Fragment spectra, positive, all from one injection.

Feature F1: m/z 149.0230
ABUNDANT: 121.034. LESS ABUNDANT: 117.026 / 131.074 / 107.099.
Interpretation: Tentative composition C8H5O3+. A better scan would help confirm this. Much of the strong signal is not assigned to this ion. Eluted at 42 s.

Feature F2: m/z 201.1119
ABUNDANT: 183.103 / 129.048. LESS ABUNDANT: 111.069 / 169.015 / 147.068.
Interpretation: Tentative composition C10H17O4+. A better scan would help confirm this. Much of the strong signal is not assigned to this ion. Eluted at 42 s.

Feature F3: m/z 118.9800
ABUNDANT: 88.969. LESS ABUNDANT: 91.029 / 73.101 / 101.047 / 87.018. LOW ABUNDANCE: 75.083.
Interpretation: Likely inorganic or metal-containing ion. A better scan would help confirm this. (p = 0.78). Eluted at 42 s.

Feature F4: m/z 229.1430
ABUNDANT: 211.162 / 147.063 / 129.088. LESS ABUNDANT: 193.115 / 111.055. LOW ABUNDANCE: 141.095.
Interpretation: The ion is C12H21O4+. A better scan would help confirm this. Much of the strong signal is not assigned to this ion. Eluted at 43 s.

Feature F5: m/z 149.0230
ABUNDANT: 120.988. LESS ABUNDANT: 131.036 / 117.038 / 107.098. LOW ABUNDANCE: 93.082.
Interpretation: Tentative composition C8H5O3+. A better scan would help confirm this. Much of the strong signal is not assigned to this ion. Eluted at 43 s.

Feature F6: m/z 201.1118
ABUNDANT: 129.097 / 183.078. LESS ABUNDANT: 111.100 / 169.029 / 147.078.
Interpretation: Tentative composition C10H17O4+. A better scan would help confirm this. Much of the strong signal is not assigned to this ion. Eluted at 43 s.

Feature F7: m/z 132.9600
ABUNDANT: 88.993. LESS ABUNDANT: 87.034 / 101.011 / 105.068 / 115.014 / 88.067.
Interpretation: Likely inorganic or metal-containing ion. A better scan would help confirm this. (p = 0.78). Eluted at 44 s.

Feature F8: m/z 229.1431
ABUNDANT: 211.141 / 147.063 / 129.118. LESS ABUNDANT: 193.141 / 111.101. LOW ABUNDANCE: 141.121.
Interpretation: Tentative composition C12H21O4+. A better scan would help confirm this. Much of the strong signal is not assigned to this ion. Eluted at 44 s.

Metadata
Source: Homo sapiens
MS platform: LTQ Orbitrap Velos (Thermo Scientific)
Study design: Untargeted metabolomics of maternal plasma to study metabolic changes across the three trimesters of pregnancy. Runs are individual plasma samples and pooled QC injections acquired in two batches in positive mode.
Material: maternal plasma
Data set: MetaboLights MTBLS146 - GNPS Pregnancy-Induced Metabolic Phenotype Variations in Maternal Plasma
Keywords: Homo sapiens
Repository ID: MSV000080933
